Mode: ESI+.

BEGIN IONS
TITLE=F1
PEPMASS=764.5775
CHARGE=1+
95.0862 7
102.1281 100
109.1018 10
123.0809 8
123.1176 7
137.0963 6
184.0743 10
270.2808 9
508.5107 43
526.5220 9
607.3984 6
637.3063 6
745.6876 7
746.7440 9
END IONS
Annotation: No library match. No confident formula. Fragments with one fitting formula: 137.0963 C9H13O+, 123.1176 C9H15+, 123.0809 C8H11O+, 109.1018 C8H13+, 102.1281 C6H16N+, 95.0862 C7H11+. RT = 1613 s

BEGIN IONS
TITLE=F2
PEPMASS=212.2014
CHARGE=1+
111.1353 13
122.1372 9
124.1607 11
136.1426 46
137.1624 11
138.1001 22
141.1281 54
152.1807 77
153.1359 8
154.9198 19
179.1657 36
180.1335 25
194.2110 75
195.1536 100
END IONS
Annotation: Best ion formula, uncertain: C13H26NO+. Much of the strong signal is not assigned to this ion. RT = 1598 s

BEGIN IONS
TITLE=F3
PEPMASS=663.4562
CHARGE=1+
551.2922 6
552.3279 18
607.4257 23
608.4037 100 C38H57O4P+•
END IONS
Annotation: [M+H]+ of C42H63O4P, probably Tris(2,4-di-tert-butylphenyl)phosphate, CC(C)(C)c1ccc(OP(=O)(Oc2ccc(C(C)(C)C)cc2C(C)(C)C)Oc2ccc(C(C)(C)C)cc2C(C)(C)C)c(C(C)(C)C)c1. A better scan would help confirm this. Confidence 0.77. RT = 1608 s.
Candidates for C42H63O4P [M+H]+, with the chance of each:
0.77 Tris(2,4-di-tert-butylphenyl)phosphate, CC(C)(C)c1ccc(OP(=O)(Oc2ccc(C(C)(C)C)cc2C(C)(C)C)Oc2ccc(C(C)(C)C)cc2C(C)(C)C)c(C(C)(C)C)c1
0.23 something else

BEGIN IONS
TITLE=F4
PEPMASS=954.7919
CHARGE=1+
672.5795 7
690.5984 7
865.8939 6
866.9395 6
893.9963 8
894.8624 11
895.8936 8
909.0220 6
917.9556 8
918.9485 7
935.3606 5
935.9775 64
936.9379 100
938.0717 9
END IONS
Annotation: Best ion formula, uncertain: C56H109NO8P+. Another ion of the same compound would help confirm this. Much of the strong signal is not assigned to this ion. RT = 1587 s

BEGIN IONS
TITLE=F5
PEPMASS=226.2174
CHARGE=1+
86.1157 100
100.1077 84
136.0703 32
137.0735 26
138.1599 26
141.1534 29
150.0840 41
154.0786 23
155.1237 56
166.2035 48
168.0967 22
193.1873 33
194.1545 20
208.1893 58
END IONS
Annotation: Best ion formula, uncertain: C14H28NO+. A better scan would help confirm this. Much of the strong signal is not assigned to this ion. RT = 1588 s

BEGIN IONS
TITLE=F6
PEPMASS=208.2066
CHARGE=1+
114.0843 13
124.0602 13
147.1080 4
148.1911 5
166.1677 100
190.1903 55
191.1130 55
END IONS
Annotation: Best ion formula, uncertain: C14H26N+. Much of the strong signal is not assigned to this ion. RT = 1615 s

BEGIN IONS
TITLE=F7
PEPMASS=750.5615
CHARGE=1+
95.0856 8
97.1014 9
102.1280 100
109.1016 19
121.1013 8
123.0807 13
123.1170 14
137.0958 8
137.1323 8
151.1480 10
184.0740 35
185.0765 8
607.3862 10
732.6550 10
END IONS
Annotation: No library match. No confident formula. Fragments with one fitting formula: 137.1323 C10H17+, 123.1170 C9H15+, 123.0807 C8H11O+, 121.1013 C9H13+, 109.1016 C8H13+, 102.1280 C6H16N+, 97.1014 C7H13+, 95.0856 C7H11+. RT = 1611 s

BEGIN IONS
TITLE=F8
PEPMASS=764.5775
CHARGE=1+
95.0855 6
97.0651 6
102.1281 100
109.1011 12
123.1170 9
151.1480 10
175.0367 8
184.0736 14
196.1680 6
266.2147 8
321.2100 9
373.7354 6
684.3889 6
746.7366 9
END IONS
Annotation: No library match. No confident formula. Fragments with one fitting formula: 151.1480 C11H19+, 123.1170 C9H15+, 109.1011 C8H13+, 102.1281 C6H16N+, 97.0651 C6H9O+, 95.0855 C7H11+. RT = 1603 s

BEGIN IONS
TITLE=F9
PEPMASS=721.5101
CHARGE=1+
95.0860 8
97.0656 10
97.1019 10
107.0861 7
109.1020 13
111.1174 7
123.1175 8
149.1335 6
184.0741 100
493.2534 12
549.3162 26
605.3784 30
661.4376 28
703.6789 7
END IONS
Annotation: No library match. No confident formula. Fragments with one fitting formula: 149.1335 C11H17+, 123.1175 C9H15+, 111.1174 C8H15+, 109.1020 C8H13+, 107.0861 C8H11+, 97.1019 C7H13+, 97.0656 C6H9O+, 95.0860 C7H11+. RT = 1614 s

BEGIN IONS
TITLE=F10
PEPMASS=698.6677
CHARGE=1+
95.0856 58 C7H11+
97.1013 59 C7H13+
102.1280 57
109.1015 84 C8H13+
123.0808 69 C8H11O+
123.1169 97 C9H15+
124.9154 37
137.0965 34 C9H13O+
149.1330 34 C11H17+
179.0715 34
312.2972 37
357.2477 33
508.7219 37
680.6830 100
END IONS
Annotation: Best ion formula, uncertain: C43H88NO5+. Confidence 0.71. RT = 1599 s

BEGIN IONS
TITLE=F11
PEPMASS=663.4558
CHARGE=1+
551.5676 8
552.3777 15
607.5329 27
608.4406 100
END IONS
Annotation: Composition C42H64O4P+; not identified further. A better scan would help confirm this. RT = 1616 s

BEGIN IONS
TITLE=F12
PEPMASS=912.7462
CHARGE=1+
109.1016 5 C8H13+
184.0740 100 C5H15NO4P+
771.7246 16 C51H95O4+ loss of C2H8NO4P
893.8958 5
894.8817 8
END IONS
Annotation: Best ion formula, uncertain: C53H103NO8P+. Likely class: Glycerophospholipids. Confidence 0.59. RT = 1592 s

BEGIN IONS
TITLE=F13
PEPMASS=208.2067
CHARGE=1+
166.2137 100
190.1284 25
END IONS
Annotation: Best ion formula, uncertain: C14H26N+. Much of the strong signal is not assigned to this ion. RT = 1606 s

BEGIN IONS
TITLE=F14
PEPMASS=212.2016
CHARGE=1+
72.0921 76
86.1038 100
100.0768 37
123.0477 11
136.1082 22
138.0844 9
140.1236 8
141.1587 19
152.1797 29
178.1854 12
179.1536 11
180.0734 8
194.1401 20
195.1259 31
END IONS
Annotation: Best ion formula, uncertain: C13H26NO+. Much of the strong signal is not assigned to this ion. RT = 1608 s

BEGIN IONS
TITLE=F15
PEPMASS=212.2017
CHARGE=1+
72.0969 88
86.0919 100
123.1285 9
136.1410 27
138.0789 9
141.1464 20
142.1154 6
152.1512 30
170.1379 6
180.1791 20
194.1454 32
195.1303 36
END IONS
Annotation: Composition C13H26NO+; not identified further. A better scan would help confirm this. Much of the strong signal is not assigned to this ion. RT = 1588 s

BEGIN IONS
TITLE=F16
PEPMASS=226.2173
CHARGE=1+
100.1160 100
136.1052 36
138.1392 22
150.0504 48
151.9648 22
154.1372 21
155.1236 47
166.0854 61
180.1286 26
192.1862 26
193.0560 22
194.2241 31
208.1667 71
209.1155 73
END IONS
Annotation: Best ion formula, uncertain: C14H28NO+. A better scan would help confirm this. Much of the strong signal is not assigned to this ion. RT = 1617 s

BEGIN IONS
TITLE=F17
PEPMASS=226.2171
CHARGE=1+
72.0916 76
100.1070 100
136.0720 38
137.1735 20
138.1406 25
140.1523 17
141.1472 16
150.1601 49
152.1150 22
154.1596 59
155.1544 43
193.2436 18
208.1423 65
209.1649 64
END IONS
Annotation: Best ion formula, uncertain: C14H28NO+. A better scan would help confirm this. Much of the strong signal is not assigned to this ion. RT = 1599 s

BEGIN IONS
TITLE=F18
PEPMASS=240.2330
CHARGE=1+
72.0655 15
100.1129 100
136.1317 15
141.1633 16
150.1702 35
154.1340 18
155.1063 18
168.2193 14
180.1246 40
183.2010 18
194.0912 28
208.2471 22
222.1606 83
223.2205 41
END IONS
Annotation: Best ion formula, uncertain: C15H30NO+. Much of the strong signal is not assigned to this ion. RT = 1611 s

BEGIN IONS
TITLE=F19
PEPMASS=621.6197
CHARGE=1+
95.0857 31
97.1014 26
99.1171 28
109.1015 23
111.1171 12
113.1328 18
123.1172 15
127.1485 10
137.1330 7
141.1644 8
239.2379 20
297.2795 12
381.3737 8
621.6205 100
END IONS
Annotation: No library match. Ranked ion formulas (unconfirmed): C41H81O3+ (100% of fragment height). The first would be C41H80O3 as [M+H]+. Assuming C41H81O3+: assigned ions: 381.3737 C25H49O2+, 297.2795 C19H37O2+, 239.2379 C16H31O+, 141.1644 C10H21+, 137.1330 C10H17+, 127.1485 C9H19+, 123.1172 C9H15+, 113.1328 C8H17+, 111.1171 C8H15+, 109.1015 C8H13+, 99.1171 C7H15+, 97.1014 C7H13+, 95.0857 C7H11+. RT = 1599 s

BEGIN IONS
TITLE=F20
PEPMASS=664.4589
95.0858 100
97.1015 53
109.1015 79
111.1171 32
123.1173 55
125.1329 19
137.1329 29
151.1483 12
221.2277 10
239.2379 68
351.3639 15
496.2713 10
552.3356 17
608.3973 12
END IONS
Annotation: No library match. Ranked ion formulas (unconfirmed): C41H62NO6+ (89% of fragment height). Mass differences fit C4H8 to 608.3973. Fragments with one fitting formula: 151.1483 C11H19+, 137.1329 C10H17+, 125.1329 C9H17+, 123.1173 C9H15+, 111.1171 C8H15+, 109.1015 C8H13+, 97.1015 C7H13+, 95.0858 C7H11+. RT = 1598 s

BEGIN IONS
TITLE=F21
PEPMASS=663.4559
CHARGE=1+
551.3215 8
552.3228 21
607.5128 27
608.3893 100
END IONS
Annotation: Composition C42H64O4P+; not identified further. A better scan would help confirm this. Much of the strong signal is not assigned to this ion. RT = 1586 s

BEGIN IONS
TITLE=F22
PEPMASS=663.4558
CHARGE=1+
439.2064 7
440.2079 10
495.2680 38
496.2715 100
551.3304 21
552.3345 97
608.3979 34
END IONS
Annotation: [M+H]+ of C42H63O4P, probably Tris(2,4-di-tert-butylphenyl)phosphate, CC(C)(C)c1ccc(OP(=O)(Oc2ccc(C(C)(C)C)cc2C(C)(C)C)Oc2ccc(C(C)(C)C)cc2C(C)(C)C)c(C(C)(C)C)c1. RT = 1616 s

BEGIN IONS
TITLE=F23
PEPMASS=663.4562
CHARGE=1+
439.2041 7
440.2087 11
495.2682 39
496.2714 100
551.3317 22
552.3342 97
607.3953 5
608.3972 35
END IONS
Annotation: [M+H]+ of C42H63O4P, probably Tris(2,4-di-tert-butylphenyl)phosphate, CC(C)(C)c1ccc(OP(=O)(Oc2ccc(C(C)(C)C)cc2C(C)(C)C)Oc2ccc(C(C)(C)C)cc2C(C)(C)C)c(C(C)(C)C)c1. RT = 1608 s

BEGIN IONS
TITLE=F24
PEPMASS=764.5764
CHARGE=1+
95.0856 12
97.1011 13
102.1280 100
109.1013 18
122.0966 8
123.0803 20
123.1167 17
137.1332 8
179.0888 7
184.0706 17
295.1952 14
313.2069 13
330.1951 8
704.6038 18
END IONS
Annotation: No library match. No confident formula. Fragments with one fitting formula: 137.1332 C10H17+, 123.1167 C9H15+, 122.0966 C8H12N+, 109.1013 C8H13+, 102.1280 C6H16N+, 97.1011 C7H13+, 95.0856 C7H11+. RT = 1594 s

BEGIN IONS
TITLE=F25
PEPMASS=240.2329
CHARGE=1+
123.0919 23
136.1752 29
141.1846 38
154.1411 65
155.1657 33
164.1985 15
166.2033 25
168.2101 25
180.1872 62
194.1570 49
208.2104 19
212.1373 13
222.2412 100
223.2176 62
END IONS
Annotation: Best ion formula, uncertain: C15H30NO+. Much of the strong signal is not assigned to this ion. RT = 1587 s

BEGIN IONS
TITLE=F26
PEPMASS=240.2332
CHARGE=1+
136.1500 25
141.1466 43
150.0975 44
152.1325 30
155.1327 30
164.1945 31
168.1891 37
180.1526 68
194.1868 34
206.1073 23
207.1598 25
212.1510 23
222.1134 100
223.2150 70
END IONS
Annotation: Best ion formula, uncertain: C15H30NO+. A better scan would help confirm this. Much of the strong signal is not assigned to this ion. RT = 1602 s

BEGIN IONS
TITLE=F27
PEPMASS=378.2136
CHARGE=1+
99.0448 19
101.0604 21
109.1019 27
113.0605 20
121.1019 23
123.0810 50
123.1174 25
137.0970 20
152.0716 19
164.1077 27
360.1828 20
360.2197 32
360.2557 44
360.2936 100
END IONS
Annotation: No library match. No confident formula. Fragments with one fitting formula: 164.1077 C10H14NO+, 152.0716 C8H10NO2+, 137.0970 C9H13O+, 123.1174 C9H15+, 123.0810 C8H11O+, 121.1019 C9H13+, 113.0605 C6H9O2+, 109.1019 C8H13+, 101.0604 C5H9O2+, 99.0448 C5H7O2+. RT = 1614 s

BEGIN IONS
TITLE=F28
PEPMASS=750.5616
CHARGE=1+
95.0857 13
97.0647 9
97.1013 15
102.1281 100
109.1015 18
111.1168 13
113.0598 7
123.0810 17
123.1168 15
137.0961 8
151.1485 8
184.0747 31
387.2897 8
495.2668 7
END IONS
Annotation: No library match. No confident formula. Fragments with one fitting formula: 151.1485 C11H19+, 123.1168 C9H15+, 123.0810 C8H11O+, 111.1168 C8H15+, 109.1015 C8H13+, 102.1281 C6H16N+, 97.1013 C7H13+, 95.0857 C7H11+. RT = 1602 s

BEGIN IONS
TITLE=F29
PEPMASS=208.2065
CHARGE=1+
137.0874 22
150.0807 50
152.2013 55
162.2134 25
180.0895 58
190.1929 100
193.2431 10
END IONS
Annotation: Best ion formula, uncertain: C14H26N+. Much of the strong signal is not assigned to this ion. RT = 1597 s

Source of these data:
Organism or sample type: Homo sapiens
MS platform: LTQ Orbitrap Velos
Strain: HEK293T-ACE2
Treatment: mock infection
Time: 24 h
Material: cells
Data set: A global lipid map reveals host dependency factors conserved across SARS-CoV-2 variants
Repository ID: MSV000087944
